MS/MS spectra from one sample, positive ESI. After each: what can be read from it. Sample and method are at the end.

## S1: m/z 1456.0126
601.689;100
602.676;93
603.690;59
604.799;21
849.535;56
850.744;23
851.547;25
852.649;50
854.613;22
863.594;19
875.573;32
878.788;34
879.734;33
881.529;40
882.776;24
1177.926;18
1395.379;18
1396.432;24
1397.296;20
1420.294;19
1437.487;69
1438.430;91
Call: Ion formula probably C81H149O17P2+. This ion alone may not settle the call. Some main peaks are unassigned, so the spectrum may be mixed. Retention 66.2 min.

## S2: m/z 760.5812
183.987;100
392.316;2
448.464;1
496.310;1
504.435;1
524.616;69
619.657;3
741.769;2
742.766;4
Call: Composition C42H83NO8P+; not identified further. Retention 66.2 min.

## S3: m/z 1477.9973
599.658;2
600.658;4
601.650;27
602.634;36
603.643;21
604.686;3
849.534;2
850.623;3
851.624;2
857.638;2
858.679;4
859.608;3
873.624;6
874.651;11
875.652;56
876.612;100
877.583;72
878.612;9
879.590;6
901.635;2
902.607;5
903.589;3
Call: Ion formula probably C81H148NaO17P2+. A better scan would help confirm this. Some main peaks are unassigned, so the spectrum may be mixed. Retention 66.2 min.

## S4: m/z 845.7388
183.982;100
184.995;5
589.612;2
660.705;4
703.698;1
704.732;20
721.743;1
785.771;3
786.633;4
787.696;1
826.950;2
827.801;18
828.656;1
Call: Ion formula probably C49H102N2O6P+. A better scan would help confirm this. Retention 66.4 min.

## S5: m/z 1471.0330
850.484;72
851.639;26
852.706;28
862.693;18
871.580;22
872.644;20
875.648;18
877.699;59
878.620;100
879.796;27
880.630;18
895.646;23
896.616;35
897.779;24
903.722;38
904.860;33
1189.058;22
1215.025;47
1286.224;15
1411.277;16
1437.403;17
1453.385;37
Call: Ion formula probably C81H150NO17P2+. A better scan would help confirm this. Some main peaks are unassigned, so the spectrum may be mixed. Retention 66.5 min.

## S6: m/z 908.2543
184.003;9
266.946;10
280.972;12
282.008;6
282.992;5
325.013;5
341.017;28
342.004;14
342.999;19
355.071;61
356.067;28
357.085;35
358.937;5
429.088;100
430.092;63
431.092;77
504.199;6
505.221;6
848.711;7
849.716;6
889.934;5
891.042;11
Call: Likely siloxane background ion. A better scan would help confirm this. (p = 0.93). Retention 66.5 min.

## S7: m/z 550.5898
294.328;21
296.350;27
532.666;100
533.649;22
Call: Composition C37H76NO+; not identified further. A better scan would help confirm this. Retention 66.5 min.

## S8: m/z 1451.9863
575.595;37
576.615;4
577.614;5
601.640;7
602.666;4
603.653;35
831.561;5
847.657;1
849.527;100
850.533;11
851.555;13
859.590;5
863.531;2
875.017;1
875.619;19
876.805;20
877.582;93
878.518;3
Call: Ion formula probably C79H146NaO17P2+. A better scan would help confirm this. Some main peaks are unassigned, so the spectrum may be mixed. Retention 66.6 min.

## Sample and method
Source: Homo sapiens
Mass spectrometer: LTQ Orbitrap Velos
Study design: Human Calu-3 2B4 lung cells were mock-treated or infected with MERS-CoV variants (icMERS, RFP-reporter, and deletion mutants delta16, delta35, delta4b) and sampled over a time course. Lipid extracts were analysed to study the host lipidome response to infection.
Treatment: MERS-CoV delta16 mutant infection
Method: lipidomics, positive mode
Time: 12 hours
Material: Calu-3 2B4 cells
Title: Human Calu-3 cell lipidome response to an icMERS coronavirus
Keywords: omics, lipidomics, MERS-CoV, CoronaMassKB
